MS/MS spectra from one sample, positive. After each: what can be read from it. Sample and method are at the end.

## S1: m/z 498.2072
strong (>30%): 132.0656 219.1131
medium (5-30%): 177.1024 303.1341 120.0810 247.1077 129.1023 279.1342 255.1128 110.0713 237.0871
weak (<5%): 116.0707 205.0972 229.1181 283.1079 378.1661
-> Fragments with one fitting formula: 132.0656 C5H10NO3+, 129.1023 C6H13N2O+, 110.0713 C5H8N3+. RT 1.7 min.

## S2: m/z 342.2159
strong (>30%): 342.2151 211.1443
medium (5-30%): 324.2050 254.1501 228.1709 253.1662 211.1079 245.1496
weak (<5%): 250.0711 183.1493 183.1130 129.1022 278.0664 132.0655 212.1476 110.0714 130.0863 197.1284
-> Ion formula probably C15H28N5O4+. (p = 0.73). RT 1.6 min.
Assigned peaks: m/z 342.2151 C15H28N5O4+ precursor; m/z 254.1501 C12H20N3O3+ (loss of C3H8N2O); m/z 253.1662 C12H21N4O2+ (loss of C3H7NO2); m/z 245.1496 C11H21N2O4+ (loss of C4H7N3); m/z 228.1709 C11H22N3O2+ (loss of C4H6N2O2); m/z 211.1443 C11H19N2O2+ (loss of C4H9N3O2); m/z 211.1079 C10H15N2O3+ (loss of C5H13N3O); m/z 197.1284 C10H17N2O2+ (loss of C5H11N3O2); m/z 183.1493 C10H19N2O+ (loss of C5H9N3O3); m/z 183.1130 C9H15N2O2+ (loss of C6H13N3O2); m/z 132.0655 C5H10NO3+; m/z 130.0863 C6H12NO2+; m/z 129.1022 C6H13N2O+; m/z 110.0714 C5H8N3+

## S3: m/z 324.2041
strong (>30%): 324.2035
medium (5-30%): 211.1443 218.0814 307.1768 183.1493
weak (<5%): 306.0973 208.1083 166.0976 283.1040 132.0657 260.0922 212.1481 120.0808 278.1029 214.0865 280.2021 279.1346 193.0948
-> Tentative formulas, best first: C15H26N5O3+, score 0.61. Top candidate: [M+H]+ of C15H25N5O3. Under C15H26N5O3+: main product ions: 307.1768 C15H23N4O3+, 211.1443 C11H19N2O2+, 208.1083 C10H14N3O2+, 183.1493 C10H19N2O+, 166.0976 C8H12N3O+, 132.0657 C5H10NO3+. Neutral losses: NH3 to 307.1768. RT 1.5 min.

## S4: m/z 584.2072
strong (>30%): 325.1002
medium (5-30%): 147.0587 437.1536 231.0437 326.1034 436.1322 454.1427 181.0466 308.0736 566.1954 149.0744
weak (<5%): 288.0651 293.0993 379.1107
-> Ion formula probably C21H38N5O10S2+. (p = 0.52). RT 1.5 min.
Assigned peaks: m/z 566.1954 C21H36N5O9S2+ (loss of H2O); m/z 454.1427 C15H28N5O7S2+ (loss of C6H10O3); m/z 437.1536 C16H29N4O6S2+ (loss of C5H9NO4); m/z 149.0744 C5H13N2OS+; m/z 147.0587 C5H11N2OS+

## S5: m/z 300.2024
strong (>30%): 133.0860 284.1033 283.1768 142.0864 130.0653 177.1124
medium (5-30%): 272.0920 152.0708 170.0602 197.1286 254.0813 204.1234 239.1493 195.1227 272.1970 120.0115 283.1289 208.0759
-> Ion formula C12H30NO7+; adduct and structure open. RT 1.6 min.

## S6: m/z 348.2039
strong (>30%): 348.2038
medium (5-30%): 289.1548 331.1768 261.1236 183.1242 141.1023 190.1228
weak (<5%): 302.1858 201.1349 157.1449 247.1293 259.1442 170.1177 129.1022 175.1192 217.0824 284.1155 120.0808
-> Tentative formulas, best first: C17H26N5O3+, score 0.77. Top candidate: [M+H]+ of C17H25N5O3. Under C17H26N5O3+: main product ions: 331.1768 C17H23N4O3+, 289.1548 C16H21N2O3+, 261.1236 C14H17N2O3+, 259.1442 C15H19N2O2+, 201.1349 C8H17N4O2+, 190.1228 C12H16NO+, 183.1242 C8H15N4O+, 175.1192 C6H15N4O2+, 170.1177 C9H16NO2+, 157.1449 C7H17N4+, 141.1023 C7H13N2O+, 129.1022 C6H13N2O+. Neutral losses: NH3 to 331.1768. RT 1.5 min.

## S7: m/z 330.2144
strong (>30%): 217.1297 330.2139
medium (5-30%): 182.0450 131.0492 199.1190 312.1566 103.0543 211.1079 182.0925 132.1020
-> Ion formula probably C14H28N5O4+. (p = 0.77). RT 1.6 min.
Assigned peaks: m/z 330.2139 C14H28N5O4+ precursor; m/z 217.1297 C8H17N4O3+ (loss of C6H11NO); m/z 211.1079 C10H15N2O3+ (loss of C4H13N3O); m/z 199.1190 C8H15N4O2+ (loss of C6H13NO2); m/z 182.0925 C8H12N3O2+ (loss of C6H16N2O2); m/z 132.1020 C6H14NO2+ (loss of C8H14N4O2); m/z 131.0492 C9H7O+ (loss of C5H21N5O3); m/z 103.0543 C8H7+

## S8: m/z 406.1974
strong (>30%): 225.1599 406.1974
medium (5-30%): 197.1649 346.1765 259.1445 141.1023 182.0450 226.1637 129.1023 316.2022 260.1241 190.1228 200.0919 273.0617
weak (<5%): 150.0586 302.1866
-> Tentative formulas, best first: C20H28N3O6+, score 0.37. Neutral losses: C2H4O2 to 346.1765. Fragments with one fitting formula: 141.1023 C7H13N2O+, 129.1023 C6H13N2O+. RT 1.5 min.

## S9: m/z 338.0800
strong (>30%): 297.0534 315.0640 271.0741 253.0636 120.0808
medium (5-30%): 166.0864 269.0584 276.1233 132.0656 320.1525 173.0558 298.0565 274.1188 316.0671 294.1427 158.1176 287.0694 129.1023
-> Fragments with one fitting formula: 173.0558 C6H9N2O4+, 132.0656 C5H10NO3+, 129.1023 C6H13N2O+. RT 1.5 min.

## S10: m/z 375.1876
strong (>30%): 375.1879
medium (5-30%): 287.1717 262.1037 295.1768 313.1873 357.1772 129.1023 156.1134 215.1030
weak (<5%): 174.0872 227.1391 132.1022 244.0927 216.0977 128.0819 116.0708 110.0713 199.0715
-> Ion formula probably C15H27N4O7+. (p = 0.64). RT 1.7 min.
Assigned peaks: m/z 375.1879 C15H27N4O7+ precursor; m/z 357.1772 C15H25N4O6+ (loss of H2O); m/z 313.1873 C14H25N4O4+ (loss of CH2O3); m/z 295.1768 C14H23N4O3+ (loss of CH4O4); m/z 287.1717 C12H23N4O4+ (loss of C3H4O3); m/z 262.1037 C9H16N3O6+ (loss of C6H11NO); m/z 244.0927 C9H14N3O5+ (loss of C6H13NO2); m/z 227.1391 C11H19N2O3+ (loss of C4H8N2O4); m/z 216.0977 C8H14N3O4+ (loss of C7H13NO3); m/z 215.1030 C9H15N2O4+ (loss of C6H12N2O3); m/z 199.0715 C8H11N2O4+ (loss of C7H16N2O3); m/z 174.0872 C6H12N3O3+; m/z 156.1134 C7H14N3O+; m/z 132.1022 C6H14NO2+; m/z 129.1023 C6H13N2O+; m/z 128.0819 C5H10N3O+; m/z 116.0708 C5H10NO2+; m/z 110.0713 C5H8N3+

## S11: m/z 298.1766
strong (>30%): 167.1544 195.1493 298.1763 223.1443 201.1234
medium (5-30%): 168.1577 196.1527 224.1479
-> Ion formula probably C14H24N3O4+. (p = 0.52). RT 1.5 min.
Assigned peaks: m/z 298.1763 C14H24N3O4+ precursor; m/z 223.1443 C12H19N2O2+ (loss of C2H5NO2); m/z 201.1234 C9H17N2O3+ (loss of C5H7NO); m/z 195.1493 C11H19N2O+ (loss of C3H5NO3); m/z 167.1544 C10H19N2+ (loss of C4H5NO4)

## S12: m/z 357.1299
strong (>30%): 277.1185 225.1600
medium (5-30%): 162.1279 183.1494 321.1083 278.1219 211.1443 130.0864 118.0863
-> Tentative formulas, best first: C15H21N2O8+, score 0.40. Neutral losses: 2 H2O to 321.1083. Fragments with one fitting formula: 130.0864 C6H12NO2+, 118.0863 C5H12NO2+. RT 1.5 min.

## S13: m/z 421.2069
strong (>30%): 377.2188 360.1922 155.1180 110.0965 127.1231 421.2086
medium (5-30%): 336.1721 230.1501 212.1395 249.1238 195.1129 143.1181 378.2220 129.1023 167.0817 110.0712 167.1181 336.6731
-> Ion formula probably C18H30N4NaO6+. Another ion of the same compound would help confirm this. (p = 0.61). RT 1.5 min.
Assigned peaks: m/z 421.2086 C18H30N4NaO6+ precursor; m/z 249.1238 C13H17N2O3+ (loss of C5H13N2NaO3); m/z 230.1501 C10H20N3O3+ (loss of C8H10NNaO3); m/z 212.1395 C10H18N3O2+; m/z 195.1129 C10H15N2O2+; m/z 167.1181 C9H15N2O+; m/z 167.0817 C8H11N2O2+; m/z 155.1180 C8H15N2O+; m/z 143.1181 C7H15N2O+; m/z 129.1023 C6H13N2O+; m/z 127.1231 C7H15N2+; m/z 110.0965 C7H12N+; m/z 110.0712 C5H8N3+

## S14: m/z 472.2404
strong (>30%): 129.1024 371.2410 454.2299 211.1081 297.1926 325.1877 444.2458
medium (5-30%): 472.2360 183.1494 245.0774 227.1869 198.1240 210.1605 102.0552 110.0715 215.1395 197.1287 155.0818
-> Ion formula probably C20H34N5O8+. This scan alone may not settle the call. (p = 0.79). RT 1.6 min.
Assigned peaks: m/z 472.2360 C20H34N5O8+ precursor; m/z 454.2299 C20H32N5O7+ (loss of H2O); m/z 444.2458 C19H34N5O7+ (loss of CO); m/z 371.2410 C18H33N3O5+•; m/z 325.1877 C15H25N4O4+ (loss of C5H9NO4); m/z 297.1926 C14H25N4O3+ (loss of C6H9NO5); m/z 245.0774 C9H13N2O6+; m/z 227.1869 C11H23N4O+; m/z 215.1395 C10H19N2O3+; m/z 211.1081 C10H15N2O3+; m/z 210.1605 C11H20N3O+; m/z 198.1240 C9H16N3O2+; m/z 197.1287 C10H17N2O2+; m/z 183.1494 C10H19N2O+; m/z 155.0818 C7H11N2O2+; m/z 129.1024 C6H13N2O+; m/z 110.0715 C5H8N3+; m/z 102.0552 C4H8NO2+

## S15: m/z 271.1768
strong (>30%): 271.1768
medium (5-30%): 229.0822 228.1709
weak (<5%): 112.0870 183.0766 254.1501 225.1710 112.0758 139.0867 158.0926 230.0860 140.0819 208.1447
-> Neutral losses: NH3 to 254.1501, HNCO to 228.1709, CH2O2 to 225.1710. Fragments with one fitting formula: 158.0926 C6H12N3O2+, 140.0819 C6H10N3O+, 139.0867 C7H11N2O+, 112.0870 C5H10N3+, 112.0758 C6H10NO+. RT 1.7 min.

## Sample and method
Organism: Lysinibacillus sp. YR326
Acquired on: Q Exactive
Sample: method: C18 reverse phase, positive mode, Q Exactive; strain: Lysinibacillus sp. YR326; material: culture supernatant; medium: R2A; extract: methanol-water (1:1)
Study: Populus trees 153 microbial isolates
